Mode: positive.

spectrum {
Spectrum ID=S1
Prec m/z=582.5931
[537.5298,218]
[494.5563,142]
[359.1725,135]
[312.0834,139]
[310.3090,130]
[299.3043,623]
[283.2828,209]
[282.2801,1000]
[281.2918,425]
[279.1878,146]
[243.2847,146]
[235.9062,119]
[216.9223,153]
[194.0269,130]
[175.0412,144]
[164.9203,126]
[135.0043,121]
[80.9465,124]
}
Tentative composition C36H76N3O2+. This ion alone may not settle the call. Much of the strong signal is not assigned to this ion. It comes off at 10.6 min.

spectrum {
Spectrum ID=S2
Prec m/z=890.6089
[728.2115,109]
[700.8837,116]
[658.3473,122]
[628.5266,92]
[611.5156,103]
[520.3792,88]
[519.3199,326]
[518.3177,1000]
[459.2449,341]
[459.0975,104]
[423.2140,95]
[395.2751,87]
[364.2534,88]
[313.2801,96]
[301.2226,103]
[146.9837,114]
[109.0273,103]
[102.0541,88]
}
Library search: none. Formula: undetermined. Small ions: 102.0541 C4H8NO2+. It comes off at 6.7 min.

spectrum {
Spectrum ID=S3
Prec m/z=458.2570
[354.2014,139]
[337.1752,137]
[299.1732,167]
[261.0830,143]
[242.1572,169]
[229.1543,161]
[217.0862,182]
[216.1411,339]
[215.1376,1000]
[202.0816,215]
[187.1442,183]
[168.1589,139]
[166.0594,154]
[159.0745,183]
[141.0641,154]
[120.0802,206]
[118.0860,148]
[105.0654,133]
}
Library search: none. Formula: undetermined. Small ions: 120.0802 C8H10N+, 118.0860 C5H12NO2+, 105.0654 C3H9N2O2+. It comes off at 3.1 min.

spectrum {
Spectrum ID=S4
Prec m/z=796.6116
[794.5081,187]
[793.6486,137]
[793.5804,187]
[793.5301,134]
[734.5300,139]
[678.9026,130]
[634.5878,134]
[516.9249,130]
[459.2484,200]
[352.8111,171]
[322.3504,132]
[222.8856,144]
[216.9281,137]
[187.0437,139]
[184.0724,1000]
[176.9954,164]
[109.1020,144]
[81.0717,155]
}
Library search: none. Formula: undetermined. Small ions: 109.1020 C8H13+. It comes off at 10.4 min.

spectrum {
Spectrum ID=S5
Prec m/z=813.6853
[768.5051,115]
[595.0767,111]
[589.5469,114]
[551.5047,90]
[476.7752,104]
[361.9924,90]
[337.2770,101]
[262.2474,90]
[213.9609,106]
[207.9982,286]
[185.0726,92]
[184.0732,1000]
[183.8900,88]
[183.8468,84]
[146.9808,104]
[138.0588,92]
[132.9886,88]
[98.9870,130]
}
Likely formula C47H93N2O6P ([M+H]+, ion C47H94N2O6P+). Class: Sphingolipids. (p = 0.74). It comes off at 13.3 min.

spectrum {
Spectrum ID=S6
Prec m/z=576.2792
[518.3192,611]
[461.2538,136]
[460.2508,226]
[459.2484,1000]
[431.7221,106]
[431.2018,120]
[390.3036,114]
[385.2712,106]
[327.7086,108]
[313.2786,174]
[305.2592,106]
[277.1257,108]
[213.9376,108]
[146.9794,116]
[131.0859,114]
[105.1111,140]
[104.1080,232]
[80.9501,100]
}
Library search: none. Formula: undetermined. Small ions: 131.0859 C10H11+, 104.1080 C5H14NO+. It comes off at 6.8 min.

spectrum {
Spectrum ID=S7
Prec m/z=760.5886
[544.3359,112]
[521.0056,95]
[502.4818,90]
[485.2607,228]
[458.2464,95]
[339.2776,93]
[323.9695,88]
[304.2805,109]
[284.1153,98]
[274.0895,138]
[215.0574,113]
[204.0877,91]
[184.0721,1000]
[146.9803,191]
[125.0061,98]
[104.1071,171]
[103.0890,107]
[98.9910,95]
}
Probably PC 34:1, C42H82NO8P, as [M+H]+. This scan alone may not settle the call. (p = 0.76). It comes off at 6.9 min.
Fragment ions: 104.1071: C5H14NO+ | 204.0877: C8H14NO5+ | 215.0574: C12H9NO3+• | 502.4818: C30H64NO4+

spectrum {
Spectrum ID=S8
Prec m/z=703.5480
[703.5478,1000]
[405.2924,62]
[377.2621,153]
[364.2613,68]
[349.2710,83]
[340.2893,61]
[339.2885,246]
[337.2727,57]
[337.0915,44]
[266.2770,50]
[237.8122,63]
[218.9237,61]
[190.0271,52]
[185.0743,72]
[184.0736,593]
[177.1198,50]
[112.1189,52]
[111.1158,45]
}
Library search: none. Formula: undetermined. Small ions: 111.1158 C8H15+. It comes off at 10.2 min.

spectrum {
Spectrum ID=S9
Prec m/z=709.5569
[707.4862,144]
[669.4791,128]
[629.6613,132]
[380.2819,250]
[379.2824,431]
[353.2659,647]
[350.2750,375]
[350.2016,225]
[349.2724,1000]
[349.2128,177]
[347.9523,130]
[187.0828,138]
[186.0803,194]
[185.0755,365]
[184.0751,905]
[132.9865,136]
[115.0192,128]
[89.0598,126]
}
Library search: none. Formula: undetermined. Small ions: 89.0598 C4H9O2+. It comes off at 8.4 min.

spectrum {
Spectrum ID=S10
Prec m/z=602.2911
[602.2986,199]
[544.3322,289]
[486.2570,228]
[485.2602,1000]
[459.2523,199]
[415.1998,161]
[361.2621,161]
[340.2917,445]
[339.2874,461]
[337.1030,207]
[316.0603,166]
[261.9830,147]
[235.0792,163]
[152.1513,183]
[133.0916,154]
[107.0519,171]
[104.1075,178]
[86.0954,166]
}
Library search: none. Formula: undetermined. Small ions: 104.1075 C5H14NO+, 86.0954 C5H12N+. It comes off at 6.8 min.

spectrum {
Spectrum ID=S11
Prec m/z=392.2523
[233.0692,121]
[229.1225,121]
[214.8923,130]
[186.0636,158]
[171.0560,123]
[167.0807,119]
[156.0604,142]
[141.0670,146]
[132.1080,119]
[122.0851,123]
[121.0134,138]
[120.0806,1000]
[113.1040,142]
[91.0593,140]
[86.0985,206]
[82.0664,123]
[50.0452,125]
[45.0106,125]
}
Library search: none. Formula: undetermined. Small ions: 120.0806 C8H10N+. It comes off at 4.1 min.

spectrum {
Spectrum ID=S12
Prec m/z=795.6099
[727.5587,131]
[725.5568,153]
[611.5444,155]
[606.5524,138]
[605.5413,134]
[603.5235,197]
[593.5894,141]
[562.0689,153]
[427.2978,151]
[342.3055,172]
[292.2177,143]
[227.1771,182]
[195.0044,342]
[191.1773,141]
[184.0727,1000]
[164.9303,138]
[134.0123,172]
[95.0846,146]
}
Tentative composition C46H85NO7P+. What was isolated is the M+1 isotope of that ion. (p = 0.50). It comes off at 7.9 min.

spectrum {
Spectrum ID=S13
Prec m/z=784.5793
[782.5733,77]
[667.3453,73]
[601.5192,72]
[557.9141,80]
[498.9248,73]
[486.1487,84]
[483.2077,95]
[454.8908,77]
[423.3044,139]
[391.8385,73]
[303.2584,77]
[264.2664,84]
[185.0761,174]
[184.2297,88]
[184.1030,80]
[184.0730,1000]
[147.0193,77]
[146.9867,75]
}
Likely formula C44H82NO8P ([M+H]+, ion C44H83NO8P+). (p = 0.74). It comes off at 7.3 min.
Fragment ions: 601.5192: C39H69O4+ (C5H14NO4P lost)

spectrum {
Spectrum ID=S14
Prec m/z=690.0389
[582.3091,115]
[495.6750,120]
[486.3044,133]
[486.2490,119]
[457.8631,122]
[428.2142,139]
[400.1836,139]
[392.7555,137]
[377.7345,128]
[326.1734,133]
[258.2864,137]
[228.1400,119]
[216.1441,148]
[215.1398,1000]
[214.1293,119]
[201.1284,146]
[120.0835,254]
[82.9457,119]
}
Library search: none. Formula: undetermined. It comes off at 4.6 min.

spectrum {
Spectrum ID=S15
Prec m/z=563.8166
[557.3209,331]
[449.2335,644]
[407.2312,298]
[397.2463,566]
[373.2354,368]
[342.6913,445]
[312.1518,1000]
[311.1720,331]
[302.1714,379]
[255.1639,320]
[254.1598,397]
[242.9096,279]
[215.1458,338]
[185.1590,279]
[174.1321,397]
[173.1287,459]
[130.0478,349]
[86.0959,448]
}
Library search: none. Formula: undetermined. Small ions: 86.0959 C5H12N+. It comes off at 4.4 min.

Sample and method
Source: Homo sapiens
Instrument: maXis
Preparation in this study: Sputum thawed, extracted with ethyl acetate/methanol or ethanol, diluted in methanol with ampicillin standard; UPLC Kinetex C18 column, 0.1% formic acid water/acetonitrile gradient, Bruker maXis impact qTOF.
Method: C18 reversed-phase, positive ESI, maXis qTOF
Material: sputum
Title: Cross Sectional CF Sputum Samples
Tags: cystic fibrosis, sputum
Repository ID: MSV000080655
